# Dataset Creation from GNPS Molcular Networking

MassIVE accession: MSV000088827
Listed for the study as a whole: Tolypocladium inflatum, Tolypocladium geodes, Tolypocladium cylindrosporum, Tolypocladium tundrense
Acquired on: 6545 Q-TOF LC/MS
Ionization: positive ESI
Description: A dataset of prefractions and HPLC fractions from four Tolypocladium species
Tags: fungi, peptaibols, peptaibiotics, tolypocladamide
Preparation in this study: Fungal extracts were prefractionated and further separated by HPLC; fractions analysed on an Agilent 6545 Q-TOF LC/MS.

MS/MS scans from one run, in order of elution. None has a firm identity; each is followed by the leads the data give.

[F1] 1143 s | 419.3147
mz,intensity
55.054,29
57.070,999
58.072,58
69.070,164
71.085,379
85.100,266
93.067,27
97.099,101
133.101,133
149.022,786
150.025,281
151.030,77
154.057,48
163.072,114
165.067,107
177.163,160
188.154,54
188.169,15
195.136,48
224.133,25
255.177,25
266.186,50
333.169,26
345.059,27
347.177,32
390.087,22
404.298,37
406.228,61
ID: Low-mass fragments fit 133.101 C10H13+, 85.100 C6H13+, 71.085 C5H11+, 69.070 C5H9+, 57.070 C4H9+. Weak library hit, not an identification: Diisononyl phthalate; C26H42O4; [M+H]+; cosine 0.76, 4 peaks.

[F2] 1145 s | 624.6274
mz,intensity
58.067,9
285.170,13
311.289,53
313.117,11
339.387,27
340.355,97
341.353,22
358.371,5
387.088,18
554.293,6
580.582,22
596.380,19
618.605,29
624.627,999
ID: Ion formula probably C40H82NO3+.

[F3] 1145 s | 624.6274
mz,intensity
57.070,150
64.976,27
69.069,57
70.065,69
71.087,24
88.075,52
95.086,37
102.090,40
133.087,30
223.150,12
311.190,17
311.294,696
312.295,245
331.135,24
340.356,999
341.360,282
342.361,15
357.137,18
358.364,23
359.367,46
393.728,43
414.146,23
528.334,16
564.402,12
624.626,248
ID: Likely 2-[2-hydroxyethyl(octadecyl)amino]ethyl octadecanoate, CCCCCCCCCCCCCCCCCCN(CCO)CCOC(=O)CCCCCCCCCCCCCCCCC or a close isomer (C40H81NO3, [M+H]+). (p = 0.70).
Ranked candidates for C40H81NO3 [M+H]+: 2-[2-hydroxyethyl(octadecyl)amino]ethyl octadecanoate, CCCCCCCCCCCCCCCCCCN(CCO)CCOC(=O)CCCCCCCCCCCCCCCCC 0.70 | other 0.30
Peak formulas, by exact mass: 624.626 = C40H82NO3+ precursor | 340.356 = C22H46NO+ | 311.294 = C20H39O2+ | 88.075 = C4H10NO+ | 70.065 = C4H8N+ | 69.069 = C5H9+ | 57.070 = C4H9+

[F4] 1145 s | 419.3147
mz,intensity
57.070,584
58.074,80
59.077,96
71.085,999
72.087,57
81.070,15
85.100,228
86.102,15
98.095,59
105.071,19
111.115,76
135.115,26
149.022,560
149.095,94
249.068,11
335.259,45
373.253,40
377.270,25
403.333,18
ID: Ion C26H43O4+, likely [M+H]+ of C26H42O4; structure open. Class: Benzene and substituted derivatives. This scan alone may not settle the call. (p = 0.80).
Ranked candidates for C26H42O4 [M+H]+: Diisononyl phthalate, CC(C)CCCCCCOC(=O)c1ccccc1C(=O)OCCCCCCC(C)C 0.10 | CC(C)CCCCCCCCOC(=O)c1ccccc1C(=O)OCCCCC(C)C 0.04 | Octyl decyl phthalate, CCCCCCCCCCOC(=O)c1ccccc1C(=O)OCCCCCCCC 0.04 | Dinonyl phthalate, CCCCCCCCCOC(=O)c1ccccc1C(=O)OCCCCCCCCC 0.04 | other 0.78
Peak formulas, by exact mass: 335.259 = C21H35O3+ | 149.095 = C10H13O+ | 71.085 = C5H11+ | 57.070 = C4H9+

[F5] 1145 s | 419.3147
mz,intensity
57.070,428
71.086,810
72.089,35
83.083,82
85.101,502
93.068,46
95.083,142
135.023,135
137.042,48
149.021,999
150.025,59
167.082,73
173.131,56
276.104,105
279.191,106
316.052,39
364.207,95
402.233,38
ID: Ion C26H43O4+, likely [M+H]+ of C26H42O4; structure open. This scan alone may not settle the call. (p = 0.80).
Ranked candidates for C26H42O4 [M+H]+: Diisononyl phthalate, CC(C)CCCCCCOC(=O)c1ccccc1C(=O)OCCCCCCC(C)C 0.10 | CC(C)CCCCCCCCOC(=O)c1ccccc1C(=O)OCCCCC(C)C 0.04 | Octyl decyl phthalate, CCCCCCCCCCOC(=O)c1ccccc1C(=O)OCCCCCCCC 0.04 | Dinonyl phthalate, CCCCCCCCCOC(=O)c1ccccc1C(=O)OCCCCCCCCC 0.04 | other 0.78
Peak formulas, by exact mass: 85.101 = C6H13+ | 71.086 = C5H11+ | 57.070 = C4H9+

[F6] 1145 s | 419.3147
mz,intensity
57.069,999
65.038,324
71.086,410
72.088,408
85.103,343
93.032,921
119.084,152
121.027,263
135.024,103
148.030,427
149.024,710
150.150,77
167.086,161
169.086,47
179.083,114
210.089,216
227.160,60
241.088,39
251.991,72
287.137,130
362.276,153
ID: Tentatively Diisononyl phthalate, CC(C)CCCCCCOC(=O)c1ccccc1C(=O)OCCCCCCC(C)C or a related isomer (C26H42O4, [M+H]+). (p = 0.55).
Ranked candidates for C26H42O4 [M+H]+: Diisononyl phthalate, CC(C)CCCCCCOC(=O)c1ccccc1C(=O)OCCCCCCC(C)C 0.55 | CC(C)CCCCCCCOC(=O)c1ccccc1C(=O)OCCCCCC(C)C 0.06 | Dinonyl phthalate, CCCCCCCCCOC(=O)c1ccccc1C(=O)OCCCCCCCCC 0.05 | Bis(3,5,5-trimethylhexyl) phthalate, CC(CCOC(=O)c1ccccc1C(=O)OCCC(C)CC(C)(C)C)CC(C)(C)C 0.05 | CC(C)CCCCCCCCOC(=O)c1ccccc1C(=O)OCCCCC(C)C 0.04 | other 0.25
Peak formulas, by exact mass: 210.089 = C11H14O4+• | 169.086 = C9H13O3+ | 167.086 = C13H11+ | 149.024 = C8H5O3+ | 121.027 = C7H5O2+ | 71.086 = C5H11+ | 65.038 = C5H5+ | 57.069 = C4H9+

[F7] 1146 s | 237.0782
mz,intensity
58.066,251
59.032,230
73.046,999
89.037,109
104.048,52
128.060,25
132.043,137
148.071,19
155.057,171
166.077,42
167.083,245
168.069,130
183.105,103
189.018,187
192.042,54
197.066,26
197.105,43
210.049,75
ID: Reads as siloxane background ion. This scan alone may not settle the call. (p = 0.93)

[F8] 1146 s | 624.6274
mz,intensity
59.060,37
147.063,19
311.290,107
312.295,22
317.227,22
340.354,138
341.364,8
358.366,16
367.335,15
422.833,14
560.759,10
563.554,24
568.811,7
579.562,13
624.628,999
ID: Ion formula probably C40H82NO3+.

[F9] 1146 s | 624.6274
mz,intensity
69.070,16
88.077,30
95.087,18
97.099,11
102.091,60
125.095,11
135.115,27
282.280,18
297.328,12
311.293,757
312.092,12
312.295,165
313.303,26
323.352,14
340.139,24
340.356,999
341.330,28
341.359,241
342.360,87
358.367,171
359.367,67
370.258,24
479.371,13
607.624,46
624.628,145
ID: Tentatively 2-[2-hydroxyethyl(octadecyl)amino]ethyl octadecanoate, CCCCCCCCCCCCCCCCCCN(CCO)CCOC(=O)CCCCCCCCCCCCCCCCC or a related isomer (C40H81NO3, [M+H]+). (p = 0.70).
Ranked candidates for C40H81NO3 [M+H]+: 2-[2-hydroxyethyl(octadecyl)amino]ethyl octadecanoate, CCCCCCCCCCCCCCCCCCN(CCO)CCOC(=O)CCCCCCCCCCCCCCCCC 0.70 | other 0.30
Peak formulas, by exact mass: 624.628 = C40H82NO3+ precursor | 358.367 = C22H48NO2+ | 340.356 = C22H46NO+ | 311.293 = C20H39O2+ | 102.091 = C5H12NO+

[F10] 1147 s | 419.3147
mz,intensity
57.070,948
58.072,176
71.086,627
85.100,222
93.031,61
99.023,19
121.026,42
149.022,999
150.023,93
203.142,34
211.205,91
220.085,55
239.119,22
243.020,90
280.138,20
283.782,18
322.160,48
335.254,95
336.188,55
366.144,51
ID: Ion C26H43O4+, likely [M+H]+ of C26H42O4; structure open. This scan alone may not settle the call. (p = 0.80).
Ranked candidates for C26H42O4 [M+H]+: Diisononyl phthalate, CC(C)CCCCCCOC(=O)c1ccccc1C(=O)OCCCCCCC(C)C 0.10 | CC(C)CCCCCCCCOC(=O)c1ccccc1C(=O)OCCCCC(C)C 0.04 | Octyl decyl phthalate, CCCCCCCCCCOC(=O)c1ccccc1C(=O)OCCCCCCCC 0.04 | Dinonyl phthalate, CCCCCCCCCOC(=O)c1ccccc1C(=O)OCCCCCCCCC 0.04 | other 0.78
Peak formulas, by exact mass: 211.205 = C14H27O+ | 85.100 = C6H13+ | 71.086 = C5H11+ | 57.070 = C4H9+

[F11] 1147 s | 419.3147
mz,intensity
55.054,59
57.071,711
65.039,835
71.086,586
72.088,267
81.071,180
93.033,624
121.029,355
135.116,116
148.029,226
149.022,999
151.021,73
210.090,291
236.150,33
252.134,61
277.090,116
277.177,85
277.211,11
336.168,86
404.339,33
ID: Tentatively Diisononyl phthalate, CC(C)CCCCCCOC(=O)c1ccccc1C(=O)OCCCCCCC(C)C or a related isomer (C26H42O4, [M+H]+). Class: Benzene and substituted derivatives. (p = 0.58).
Ranked candidates for C26H42O4 [M+H]+: Diisononyl phthalate, CC(C)CCCCCCOC(=O)c1ccccc1C(=O)OCCCCCCC(C)C 0.58 | CC(C)CCCCCCCOC(=O)c1ccccc1C(=O)OCCCCCC(C)C 0.06 | Dinonyl phthalate, CCCCCCCCCOC(=O)c1ccccc1C(=O)OCCCCCCCCC 0.05 | Bis(3,5,5-trimethylhexyl) phthalate, CC(CCOC(=O)c1ccccc1C(=O)OCCC(C)CC(C)(C)C)CC(C)(C)C 0.05 | CC(C)CCCCCCCCOC(=O)c1ccccc1C(=O)OCCCCC(C)C 0.04 | other 0.22
Peak formulas, by exact mass: 135.116 = C10H15+ | 121.029 = C7H5O2+ | 93.033 = C6H5O+ | 81.071 = C6H9+ | 71.086 = C5H11+ | 65.039 = C5H5+ | 57.071 = C4H9+ | 55.054 = C4H7+

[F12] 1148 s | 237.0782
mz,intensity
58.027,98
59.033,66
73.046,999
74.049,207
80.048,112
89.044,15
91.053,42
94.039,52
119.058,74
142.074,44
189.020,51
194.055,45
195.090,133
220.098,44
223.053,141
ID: Reads as siloxane background ion. This scan alone may not settle the call. (p = 0.93)

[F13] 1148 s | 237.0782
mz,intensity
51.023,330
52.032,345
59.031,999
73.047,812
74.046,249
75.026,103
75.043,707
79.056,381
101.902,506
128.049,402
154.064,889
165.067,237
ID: Reads as siloxane background ion. This scan alone may not settle the call. (p = 0.93)

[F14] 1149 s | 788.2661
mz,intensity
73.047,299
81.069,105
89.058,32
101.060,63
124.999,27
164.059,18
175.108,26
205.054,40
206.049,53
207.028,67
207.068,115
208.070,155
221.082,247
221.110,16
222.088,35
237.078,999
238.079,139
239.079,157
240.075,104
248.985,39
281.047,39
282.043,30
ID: Low-mass fragments fit 101.060 C5H9O2+, 81.069 C6H9+.

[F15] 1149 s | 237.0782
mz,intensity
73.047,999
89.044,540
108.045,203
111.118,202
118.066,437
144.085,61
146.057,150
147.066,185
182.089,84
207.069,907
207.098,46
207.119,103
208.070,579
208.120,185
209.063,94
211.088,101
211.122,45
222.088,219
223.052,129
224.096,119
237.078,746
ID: Likely magnesium adduct ion: MgC9H15N3OS+. (p = 0.54)
